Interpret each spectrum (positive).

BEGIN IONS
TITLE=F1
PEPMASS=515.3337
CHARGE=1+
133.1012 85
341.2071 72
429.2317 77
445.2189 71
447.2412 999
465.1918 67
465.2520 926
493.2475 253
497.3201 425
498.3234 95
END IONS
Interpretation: Low-mass fragments fit 133.1012 C10H13+. No confident formula. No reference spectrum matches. tR 4.6 min.

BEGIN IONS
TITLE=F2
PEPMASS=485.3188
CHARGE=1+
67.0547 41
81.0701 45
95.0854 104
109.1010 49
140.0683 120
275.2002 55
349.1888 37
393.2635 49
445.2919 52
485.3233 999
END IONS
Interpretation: Low-mass fragments fit 109.1010 C8H13+, 95.0854 C7H11+, 81.0701 C6H9+, 67.0547 C5H7+. No confident formula. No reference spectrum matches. tR 4.6 min.

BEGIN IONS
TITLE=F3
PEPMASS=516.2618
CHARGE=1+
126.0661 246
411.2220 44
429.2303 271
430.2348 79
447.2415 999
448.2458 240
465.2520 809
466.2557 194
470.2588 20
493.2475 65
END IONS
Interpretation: Candidate ion formulas, none certain: C25H42NO8S+ (85% of fragment height). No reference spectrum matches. tR 4.7 min.

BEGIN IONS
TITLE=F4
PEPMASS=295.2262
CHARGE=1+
67.0545 709 C5H7+
71.0858 999 C5H11+
81.0700 597 C6H9+
93.0698 511 C7H9+
97.1011 524 C7H13+
99.0804 876 C6H11O+
107.0854 471 C8H11+
125.0960 499 C8H13O+
151.1116 707 C10H15O+
277.2154 968 C18H29O2+ (H2O lost)
END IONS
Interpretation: A weak lead: FA 18:3;O, C18H30O3, [M+H]+. tR 4.7 min.

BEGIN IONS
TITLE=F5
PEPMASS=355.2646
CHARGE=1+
81.0700 166 C6H9+
95.0857 213 C7H11+
121.1009 167 C9H13+
154.1228 214
159.1167 151 C12H15+
227.1795 148 C17H23+
294.2421 389
295.2460 150
337.2526 285 C24H33O+ (H2O lost)
355.2646 999 C24H35O2+ (precursor)
END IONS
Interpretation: Best ion formula, uncertain: C24H35O2+. tR 4.9 min.

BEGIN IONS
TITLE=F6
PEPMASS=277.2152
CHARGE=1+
81.0701 462 C6H9+
93.0700 456 C7H9+
95.0855 352 C7H11+
107.0855 321 C8H11+
109.1012 267 C8H13+
121.1012 329 C9H13+
216.1271 346
225.1325 999
234.1377 529
277.2159 534 C18H29O2+ (precursor)
END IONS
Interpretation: The ion is C18H29O2+. tR 4.9 min.

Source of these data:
Source: Mus musculus
Acquired on: Q Exactive
Preparation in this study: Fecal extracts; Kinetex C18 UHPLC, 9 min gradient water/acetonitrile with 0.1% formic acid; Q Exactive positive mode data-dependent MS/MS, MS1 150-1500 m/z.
Sample: method: C18 UHPLC, Q Exactive, positive mode; material: feces; strain: C57BL/6N
Dataset: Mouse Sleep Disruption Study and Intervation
